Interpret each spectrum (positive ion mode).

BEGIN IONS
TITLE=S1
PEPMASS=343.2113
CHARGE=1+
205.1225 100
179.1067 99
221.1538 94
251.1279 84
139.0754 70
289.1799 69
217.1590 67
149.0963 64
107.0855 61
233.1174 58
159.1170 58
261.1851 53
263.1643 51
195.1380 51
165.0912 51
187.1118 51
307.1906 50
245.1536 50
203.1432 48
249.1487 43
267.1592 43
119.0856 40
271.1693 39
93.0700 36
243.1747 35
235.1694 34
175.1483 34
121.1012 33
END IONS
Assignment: Likely formula C18H30O6 ([M+H]+, ion C18H31O6+). Retention 5.5 min.
Fragment ions: 307.1906 C18H27O4+; 289.1799 C18H25O3+; 271.1693 C18H23O2+; 267.1592 C15H23O4+; 263.1643 C16H23O3+; 261.1851 C17H25O2+; 249.1487 C15H21O3+; 245.1536 C16H21O2+; 243.1747 C17H23O+; 235.1694 C15H23O2+; 221.1538 C14H21O2+; 217.1590 C15H21O+; 195.1380 C12H19O2+; 187.1118 C13H15O+; 179.1067 C11H15O2+; 175.1483 C13H19+; 165.0912 C10H13O2+; 159.1170 C12H15+; 149.0963 C10H13O+; 139.0754 C8H11O2+; 121.1012 C9H13+; 119.0856 C9H11+; 107.0855 C8H11+; 93.0700 C7H9+

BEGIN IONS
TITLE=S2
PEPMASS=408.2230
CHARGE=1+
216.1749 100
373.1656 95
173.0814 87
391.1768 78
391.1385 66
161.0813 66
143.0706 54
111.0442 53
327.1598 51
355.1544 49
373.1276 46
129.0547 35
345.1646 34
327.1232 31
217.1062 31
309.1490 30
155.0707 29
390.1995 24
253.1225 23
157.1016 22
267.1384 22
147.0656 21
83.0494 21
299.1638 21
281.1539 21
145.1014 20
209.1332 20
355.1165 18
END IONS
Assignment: Ion formula probably C18H34NO9+. A better scan would help confirm this. Retention 5.7 min.

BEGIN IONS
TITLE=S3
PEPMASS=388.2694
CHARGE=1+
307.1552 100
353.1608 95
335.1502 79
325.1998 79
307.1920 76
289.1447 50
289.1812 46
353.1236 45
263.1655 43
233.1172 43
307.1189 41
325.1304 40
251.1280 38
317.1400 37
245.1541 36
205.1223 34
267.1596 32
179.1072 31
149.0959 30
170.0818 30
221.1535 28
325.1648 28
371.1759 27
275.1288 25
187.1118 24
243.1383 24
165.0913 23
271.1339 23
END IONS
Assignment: Ion formula probably C20H38NO6+. A better scan would help confirm this. Some main peaks are unassigned, so the spectrum may be mixed. Retention 5.5 min.

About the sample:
Source given for the study: environmental samples
MS platform: Q Exactive
Study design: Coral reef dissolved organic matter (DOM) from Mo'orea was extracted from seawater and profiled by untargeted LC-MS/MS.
Material: seawater DOM (PPL extract)
Method: Q Exactive LC-MS/MS, PPL extract
Setting: coral reef, Mo'orea
Title: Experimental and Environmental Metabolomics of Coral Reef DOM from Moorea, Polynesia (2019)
